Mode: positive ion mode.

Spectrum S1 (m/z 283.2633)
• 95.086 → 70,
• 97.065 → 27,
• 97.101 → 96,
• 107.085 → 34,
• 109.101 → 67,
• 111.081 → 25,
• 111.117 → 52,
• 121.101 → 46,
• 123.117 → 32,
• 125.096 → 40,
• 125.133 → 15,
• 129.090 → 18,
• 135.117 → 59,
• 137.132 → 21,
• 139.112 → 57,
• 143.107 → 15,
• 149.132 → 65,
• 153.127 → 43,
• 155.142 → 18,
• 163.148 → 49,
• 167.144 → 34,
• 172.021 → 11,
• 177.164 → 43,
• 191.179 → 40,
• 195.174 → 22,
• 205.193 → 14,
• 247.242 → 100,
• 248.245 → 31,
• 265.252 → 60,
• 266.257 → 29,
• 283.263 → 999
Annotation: Likely formula C18H34O2 ([M+H]+, ion C18H35O2+). (p = 0.74). RT 27.5 min.
Fragment ions: 95.086 C7H11+ | 97.065 C6H9O+ | 97.101 C7H13+ | 107.085 C8H11+ | 109.101 C8H13+ | 111.081 C7H11O+ | 111.117 C8H15+ | 121.101 C9H13+ | 123.117 C9H15+ | 125.096 C8H13O+ | 125.133 C9H17+ | 129.090 C7H13O2+ | 135.117 C10H15+ | 137.132 C10H17+ | 139.112 C9H15O+ | 143.107 C8H15O2+ | 149.132 C11H17+ | 153.127 C10H17O+ | 155.142 C10H19O+ | 167.144 C11H19O+ | 195.174 C13H23O+ (C5H12O lost) | 247.242 C18H31+ (2 H2O lost) | 265.252 C18H33O+ (H2O lost) | 283.263 C18H35O2+ (precursor)

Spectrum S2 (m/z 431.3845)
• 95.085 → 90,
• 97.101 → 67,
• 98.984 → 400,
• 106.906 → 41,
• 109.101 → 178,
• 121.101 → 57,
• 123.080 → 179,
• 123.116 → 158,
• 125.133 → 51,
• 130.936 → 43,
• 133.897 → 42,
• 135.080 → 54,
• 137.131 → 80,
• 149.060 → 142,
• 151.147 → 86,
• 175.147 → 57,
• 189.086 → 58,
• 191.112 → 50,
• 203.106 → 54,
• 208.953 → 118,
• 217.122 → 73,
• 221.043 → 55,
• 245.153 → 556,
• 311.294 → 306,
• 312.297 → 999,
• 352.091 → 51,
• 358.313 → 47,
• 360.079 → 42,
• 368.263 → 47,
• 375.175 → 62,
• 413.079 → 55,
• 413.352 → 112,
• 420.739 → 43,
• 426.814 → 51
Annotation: Fragments with one fitting formula: 125.133 C9H17+, 123.116 C9H15+, 121.101 C9H13+, 109.101 C8H13+, 97.101 C7H13+, 95.085 C7H11+. RT 27.5 min.

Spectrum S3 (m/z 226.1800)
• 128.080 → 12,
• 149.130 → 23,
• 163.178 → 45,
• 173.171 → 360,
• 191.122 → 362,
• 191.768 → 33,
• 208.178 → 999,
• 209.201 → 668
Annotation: Composition C13H24NO2+; not identified further. A better scan would help confirm this. Some main peaks are unassigned, so the spectrum may be mixed. RT 27.6 min.

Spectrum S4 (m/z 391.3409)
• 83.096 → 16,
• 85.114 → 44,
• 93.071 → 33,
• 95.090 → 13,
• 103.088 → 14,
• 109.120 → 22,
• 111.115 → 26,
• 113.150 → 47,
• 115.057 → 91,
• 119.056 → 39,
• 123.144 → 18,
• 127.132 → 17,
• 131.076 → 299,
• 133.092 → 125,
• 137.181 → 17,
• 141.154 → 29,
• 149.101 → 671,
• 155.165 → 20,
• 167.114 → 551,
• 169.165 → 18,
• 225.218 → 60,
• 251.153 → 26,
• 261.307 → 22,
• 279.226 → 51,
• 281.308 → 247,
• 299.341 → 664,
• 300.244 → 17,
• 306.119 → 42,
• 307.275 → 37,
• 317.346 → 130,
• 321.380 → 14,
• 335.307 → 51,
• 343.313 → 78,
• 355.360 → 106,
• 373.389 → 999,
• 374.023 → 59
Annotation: Composition C22H47O5+; not identified further. A better scan would help confirm this. Some main peaks are unassigned, so the spectrum may be mixed. RT 27.6 min.

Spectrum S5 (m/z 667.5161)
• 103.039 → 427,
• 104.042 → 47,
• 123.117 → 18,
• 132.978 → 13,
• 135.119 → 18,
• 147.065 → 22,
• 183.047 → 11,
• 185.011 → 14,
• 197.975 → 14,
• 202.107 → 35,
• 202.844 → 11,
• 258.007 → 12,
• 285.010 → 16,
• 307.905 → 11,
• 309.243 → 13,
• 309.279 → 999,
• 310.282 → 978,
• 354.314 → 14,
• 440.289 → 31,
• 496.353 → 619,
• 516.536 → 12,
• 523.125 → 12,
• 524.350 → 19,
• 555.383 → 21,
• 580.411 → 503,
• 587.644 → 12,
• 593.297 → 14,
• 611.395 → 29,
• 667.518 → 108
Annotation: Reads as inorganic or metal-containing ion. A better scan would help confirm this. (p = 0.76). RT 27.6 min.

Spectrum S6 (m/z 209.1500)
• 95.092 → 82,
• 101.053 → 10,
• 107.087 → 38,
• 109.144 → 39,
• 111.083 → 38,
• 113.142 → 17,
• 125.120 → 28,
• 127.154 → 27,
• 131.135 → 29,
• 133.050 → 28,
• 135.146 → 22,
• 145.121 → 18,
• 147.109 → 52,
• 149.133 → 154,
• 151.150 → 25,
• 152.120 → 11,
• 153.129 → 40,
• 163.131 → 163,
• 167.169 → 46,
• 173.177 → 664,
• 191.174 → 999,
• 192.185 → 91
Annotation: No confident match or formula. RT 27.6 min.

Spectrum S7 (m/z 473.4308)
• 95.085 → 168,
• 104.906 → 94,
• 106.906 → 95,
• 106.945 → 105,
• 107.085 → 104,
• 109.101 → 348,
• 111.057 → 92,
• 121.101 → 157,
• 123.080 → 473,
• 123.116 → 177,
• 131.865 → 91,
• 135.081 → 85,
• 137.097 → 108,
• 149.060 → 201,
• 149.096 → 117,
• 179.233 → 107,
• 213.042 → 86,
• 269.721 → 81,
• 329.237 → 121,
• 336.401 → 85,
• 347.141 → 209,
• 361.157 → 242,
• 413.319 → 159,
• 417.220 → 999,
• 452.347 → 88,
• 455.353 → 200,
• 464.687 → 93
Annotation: Fragments with one fitting formula: 137.097 C9H13O+, 135.081 C9H11O+, 123.116 C9H15+, 121.101 C9H13+, 109.101 C8H13+, 107.085 C8H11+, 95.085 C7H11+. RT 27.6 min.

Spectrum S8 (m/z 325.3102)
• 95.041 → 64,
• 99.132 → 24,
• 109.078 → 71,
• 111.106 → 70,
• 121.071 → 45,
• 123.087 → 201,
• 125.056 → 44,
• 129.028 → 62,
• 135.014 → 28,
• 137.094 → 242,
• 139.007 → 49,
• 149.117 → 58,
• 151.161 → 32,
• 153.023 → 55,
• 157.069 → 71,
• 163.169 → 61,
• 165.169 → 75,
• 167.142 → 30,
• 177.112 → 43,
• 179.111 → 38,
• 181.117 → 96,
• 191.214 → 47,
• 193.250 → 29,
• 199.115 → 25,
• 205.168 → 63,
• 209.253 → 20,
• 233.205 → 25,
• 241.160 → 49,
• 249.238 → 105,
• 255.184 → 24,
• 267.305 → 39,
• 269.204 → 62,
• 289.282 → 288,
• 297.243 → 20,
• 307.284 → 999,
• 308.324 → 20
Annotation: Composition C21H41O2+; not identified further. A better scan would help confirm this. Some main peaks are unassigned, so the spectrum may be mixed. RT 27.7 min.

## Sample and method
Sample origin: Homo sapiens
Mass spectrometer: LTQ Orbitrap Velos
Sample: material: primary human airway epithelial cells; method: lipidomics LC-MS/MS positive mode, HSS T3 column, LTQ Orbitrap Velos; treatment: mock infection; time: 36 h
Study: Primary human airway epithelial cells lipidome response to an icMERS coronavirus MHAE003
